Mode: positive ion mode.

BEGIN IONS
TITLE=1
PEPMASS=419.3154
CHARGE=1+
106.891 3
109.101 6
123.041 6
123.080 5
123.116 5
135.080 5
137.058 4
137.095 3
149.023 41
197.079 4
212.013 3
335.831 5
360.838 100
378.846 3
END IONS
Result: C26H43O4+; most likely C26H42O4 as [M+H]+. No structure assigned. Some main peaks are unassigned, so the spectrum may be mixed. Retention time: 85.1 min.

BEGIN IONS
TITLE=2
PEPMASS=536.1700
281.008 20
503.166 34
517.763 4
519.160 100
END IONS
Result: Likely siloxane background ion. This scan alone may not settle the call. Retention time: 86.8 min.

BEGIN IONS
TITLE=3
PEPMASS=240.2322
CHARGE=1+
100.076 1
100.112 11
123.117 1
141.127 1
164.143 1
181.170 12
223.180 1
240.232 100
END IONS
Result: Best ion formula, uncertain: C15H30NO+. Retention time: 86.2 min.

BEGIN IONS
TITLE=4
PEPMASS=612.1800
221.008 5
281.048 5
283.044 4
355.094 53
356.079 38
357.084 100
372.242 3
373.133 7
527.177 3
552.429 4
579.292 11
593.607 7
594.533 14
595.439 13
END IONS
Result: Likely siloxane background ion. This scan alone may not settle the call. Retention time: 86.3 min.

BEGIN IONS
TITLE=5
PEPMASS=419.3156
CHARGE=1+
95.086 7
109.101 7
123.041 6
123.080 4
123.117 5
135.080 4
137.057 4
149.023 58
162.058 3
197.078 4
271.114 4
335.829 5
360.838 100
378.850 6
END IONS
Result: Best ion formula, uncertain: C26H43O4+. This scan alone may not settle the call. Some main peaks are unassigned, so the spectrum may be mixed. Retention time: 84.0 min.

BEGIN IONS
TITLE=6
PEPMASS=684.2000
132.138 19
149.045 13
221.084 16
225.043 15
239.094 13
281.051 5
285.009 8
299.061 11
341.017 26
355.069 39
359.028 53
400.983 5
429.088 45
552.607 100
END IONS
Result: Likely siloxane background ion. Retention time: 84.4 min.

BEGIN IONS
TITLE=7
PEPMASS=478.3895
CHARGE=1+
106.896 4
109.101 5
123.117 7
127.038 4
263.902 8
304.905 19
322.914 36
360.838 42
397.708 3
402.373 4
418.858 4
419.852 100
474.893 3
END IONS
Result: Best ion formula, uncertain: C29H52NO4+. This scan alone may not settle the call. Some main peaks are unassigned, so the spectrum may be mixed. Retention time: 83.8 min.

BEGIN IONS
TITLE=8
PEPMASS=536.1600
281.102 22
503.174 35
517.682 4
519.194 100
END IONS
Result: Likely siloxane background ion. This scan alone may not settle the call. Retention time: 83.5 min.

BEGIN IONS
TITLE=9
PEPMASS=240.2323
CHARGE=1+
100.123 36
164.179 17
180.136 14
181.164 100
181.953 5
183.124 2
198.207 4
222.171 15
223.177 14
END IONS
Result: Best ion formula, uncertain: C15H30NO+. This scan alone may not settle the call. Some main peaks are unassigned, so the spectrum may be mixed. Retention time: 82.9 min.

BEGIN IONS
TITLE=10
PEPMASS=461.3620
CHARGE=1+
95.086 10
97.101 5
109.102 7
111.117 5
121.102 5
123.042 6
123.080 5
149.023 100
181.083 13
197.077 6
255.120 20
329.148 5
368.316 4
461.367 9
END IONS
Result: [M+H]+ of C29H48O4; a weak lead is 1-O-decyl 2-O-(9-methyldecyl) benzene-1,2-dicarboxylate, CCCCCCCCCCOC(=O)c1ccccc1C(=O)OCCCCCCCCC(C)C or something close to it. Class: Benzene and substituted derivatives. This scan alone may not settle the call. Retention time: 85.5 min.
Possible structures for C29H48O4 [M+H]+ (probability): 1-O-decyl 2-O-undecyl benzene-1,2-dicarboxylate, CCCCCCCCCCCOC(=O)c1ccccc1C(=O)OCCCCCCCCCC (22%) | CCCCCCCCCCCCCCOC(=O)c1ccccc1C(=O)OC(C(C)C)C(C)C (4%) | 2-O-heptan-2-yl 1-O-tetradecyl benzene-1,2-dicarboxylate, CCCCCCCCCCCCCCOC(=O)c1ccccc1C(=O)OC(C)CCCCC (3%) | 1-O-decyl 2-O-(9-methyldecyl) benzene-1,2-dicarboxylate, CCCCCCCCCCOC(=O)c1ccccc1C(=O)OCCCCCCCCC(C)C (3%) | other (68%)

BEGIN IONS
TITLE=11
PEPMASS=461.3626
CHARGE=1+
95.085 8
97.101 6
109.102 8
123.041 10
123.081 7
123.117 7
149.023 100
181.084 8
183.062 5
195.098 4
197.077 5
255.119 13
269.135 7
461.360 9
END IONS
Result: C29H49O4+; most likely C29H48O4 as [M+H]+. No structure assigned. Class: Benzene and substituted derivatives. This scan alone may not settle the call. Retention time: 83.3 min.
Possible structures for C29H48O4 [M+H]+ (probability): 1-O-decyl 2-O-undecyl benzene-1,2-dicarboxylate, CCCCCCCCCCCOC(=O)c1ccccc1C(=O)OCCCCCCCCCC (21%) | 2-henicosoxycarbonylbenzoic acid, CCCCCCCCCCCCCCCCCCCCCOC(=O)c1ccccc1C(=O)O (10%) | other (69%)

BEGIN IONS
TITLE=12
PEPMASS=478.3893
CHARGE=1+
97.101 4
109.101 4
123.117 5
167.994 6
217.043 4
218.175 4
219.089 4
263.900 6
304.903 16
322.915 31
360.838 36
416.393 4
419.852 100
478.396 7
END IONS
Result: Best ion formula, uncertain: C29H52NO4+. This scan alone may not settle the call. Some main peaks are unassigned, so the spectrum may be mixed. Retention time: 82.7 min.

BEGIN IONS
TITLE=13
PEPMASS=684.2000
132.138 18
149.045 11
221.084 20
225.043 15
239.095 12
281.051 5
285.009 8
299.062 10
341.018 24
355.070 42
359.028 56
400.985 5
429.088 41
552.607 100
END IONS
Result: Likely siloxane background ion. Retention time: 83.3 min.

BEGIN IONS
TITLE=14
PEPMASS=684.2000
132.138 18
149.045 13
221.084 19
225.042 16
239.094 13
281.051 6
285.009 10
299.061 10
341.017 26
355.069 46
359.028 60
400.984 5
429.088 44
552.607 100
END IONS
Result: Likely siloxane background ion. Retention time: 85.5 min.

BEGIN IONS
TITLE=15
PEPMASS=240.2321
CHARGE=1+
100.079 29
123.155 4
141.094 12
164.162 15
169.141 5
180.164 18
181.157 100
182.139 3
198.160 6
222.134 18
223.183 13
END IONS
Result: Best ion formula, uncertain: C15H30NO+. Some main peaks are unassigned, so the spectrum may be mixed. Retention time: 85.1 min.

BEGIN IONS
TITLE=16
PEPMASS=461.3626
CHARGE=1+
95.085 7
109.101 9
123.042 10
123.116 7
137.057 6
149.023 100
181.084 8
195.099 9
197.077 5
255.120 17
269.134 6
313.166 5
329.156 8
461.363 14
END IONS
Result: C29H49O4+; most likely C29H48O4 as [M+H]+. No structure assigned. Class: Benzene and substituted derivatives. This scan alone may not settle the call. Retention time: 86.6 min.
Possible structures for C29H48O4 [M+H]+ (probability): 1-O-decyl 2-O-undecyl benzene-1,2-dicarboxylate, CCCCCCCCCCCOC(=O)c1ccccc1C(=O)OCCCCCCCCCC (13%) | 2-henicosoxycarbonylbenzoic acid, CCCCCCCCCCCCCCCCCCCCCOC(=O)c1ccccc1C(=O)O (8%) | other (79%)

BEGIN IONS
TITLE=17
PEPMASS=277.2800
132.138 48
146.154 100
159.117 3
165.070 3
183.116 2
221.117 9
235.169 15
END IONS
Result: Formula: undetermined. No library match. Retention time: 84.9 min.

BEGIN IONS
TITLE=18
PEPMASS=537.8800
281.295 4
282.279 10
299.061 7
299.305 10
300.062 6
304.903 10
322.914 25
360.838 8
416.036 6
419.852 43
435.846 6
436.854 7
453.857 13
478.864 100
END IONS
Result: Likely inorganic or metal-containing ion. Retention time: 82.6 min.

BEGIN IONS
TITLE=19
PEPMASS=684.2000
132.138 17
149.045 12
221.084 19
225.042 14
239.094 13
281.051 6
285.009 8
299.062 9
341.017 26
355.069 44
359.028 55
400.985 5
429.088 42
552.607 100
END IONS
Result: Likely siloxane background ion. Retention time: 82.2 min.

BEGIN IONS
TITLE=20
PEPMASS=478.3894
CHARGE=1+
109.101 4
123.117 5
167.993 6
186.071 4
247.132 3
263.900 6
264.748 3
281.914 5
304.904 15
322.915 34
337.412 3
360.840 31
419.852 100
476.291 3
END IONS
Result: Best ion formula, uncertain: C29H52NO4+. This ion alone may not settle the call. Some main peaks are unassigned, so the spectrum may be mixed. Retention time: 86.0 min.

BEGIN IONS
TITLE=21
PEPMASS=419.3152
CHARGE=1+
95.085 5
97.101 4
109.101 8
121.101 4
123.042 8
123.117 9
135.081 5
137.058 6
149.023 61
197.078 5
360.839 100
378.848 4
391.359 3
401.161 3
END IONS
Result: Best ion formula, uncertain: C26H43O4+. This scan alone may not settle the call. Some main peaks are unassigned, so the spectrum may be mixed. Retention time: 82.9 min.

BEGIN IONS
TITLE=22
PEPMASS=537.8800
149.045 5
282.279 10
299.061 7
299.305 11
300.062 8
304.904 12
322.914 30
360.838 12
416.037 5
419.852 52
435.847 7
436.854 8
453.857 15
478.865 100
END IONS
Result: Likely inorganic or metal-containing ion. Retention time: 84.8 min.

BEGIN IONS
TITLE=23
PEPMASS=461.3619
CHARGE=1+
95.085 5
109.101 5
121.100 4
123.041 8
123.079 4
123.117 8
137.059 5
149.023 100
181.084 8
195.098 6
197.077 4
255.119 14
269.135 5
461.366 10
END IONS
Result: C29H49O4+; most likely C29H48O4 as [M+H]+. No structure assigned. Class: Benzene and substituted derivatives. Retention time: 84.4 min.
Possible structures for C29H48O4 [M+H]+ (probability): 1-O-decyl 2-O-undecyl benzene-1,2-dicarboxylate, CCCCCCCCCCCOC(=O)c1ccccc1C(=O)OCCCCCCCCCC (20%) | 2-henicosoxycarbonylbenzoic acid, CCCCCCCCCCCCCCCCCCCCCOC(=O)c1ccccc1C(=O)O (7%) | other (73%)

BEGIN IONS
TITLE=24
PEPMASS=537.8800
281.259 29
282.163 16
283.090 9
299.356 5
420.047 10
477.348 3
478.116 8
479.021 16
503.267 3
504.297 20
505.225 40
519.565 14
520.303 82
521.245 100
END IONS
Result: Likely inorganic or metal-containing ion. This scan alone may not settle the call. Retention time: 87.0 min.

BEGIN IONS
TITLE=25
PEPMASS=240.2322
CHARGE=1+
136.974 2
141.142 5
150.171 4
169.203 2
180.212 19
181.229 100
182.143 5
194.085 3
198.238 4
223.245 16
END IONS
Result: Best ion formula, uncertain: C15H30NO+. This scan alone may not settle the call. Some main peaks are unassigned, so the spectrum may be mixed. Retention time: 84.0 min.

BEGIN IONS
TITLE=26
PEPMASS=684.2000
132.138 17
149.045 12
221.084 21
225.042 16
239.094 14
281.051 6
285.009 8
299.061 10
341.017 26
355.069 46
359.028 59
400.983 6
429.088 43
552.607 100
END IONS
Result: Likely siloxane background ion. Retention time: 86.6 min.

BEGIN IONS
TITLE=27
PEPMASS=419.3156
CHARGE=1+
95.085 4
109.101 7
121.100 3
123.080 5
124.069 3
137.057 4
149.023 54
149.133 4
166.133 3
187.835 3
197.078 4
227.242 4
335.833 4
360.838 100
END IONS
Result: C26H43O4+; most likely C26H42O4 as [M+H]+. No structure assigned. Some main peaks are unassigned, so the spectrum may be mixed. Retention time: 86.2 min.

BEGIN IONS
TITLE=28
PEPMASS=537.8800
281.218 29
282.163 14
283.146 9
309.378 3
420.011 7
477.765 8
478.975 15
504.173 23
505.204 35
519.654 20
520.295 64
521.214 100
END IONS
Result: Likely inorganic or metal-containing ion. This scan alone may not settle the call. Retention time: 83.7 min.

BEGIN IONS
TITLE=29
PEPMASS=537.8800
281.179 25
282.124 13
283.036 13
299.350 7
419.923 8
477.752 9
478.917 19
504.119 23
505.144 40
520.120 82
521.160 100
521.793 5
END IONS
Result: Likely inorganic or metal-containing ion. This scan alone may not settle the call. Retention time: 85.9 min.

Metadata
Organism or sample type: Homo sapiens
Mass spectrometer: LTQ Orbitrap Velos
Preparation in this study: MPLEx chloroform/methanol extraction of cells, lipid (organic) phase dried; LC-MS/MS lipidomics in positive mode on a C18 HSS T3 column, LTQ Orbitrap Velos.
Sample metadata: material: primary lung fibroblasts; time: 24 h; treatment: mock infection (control); method: lipidomics LC-MS/MS, HSST3 column, positive mode
Dataset: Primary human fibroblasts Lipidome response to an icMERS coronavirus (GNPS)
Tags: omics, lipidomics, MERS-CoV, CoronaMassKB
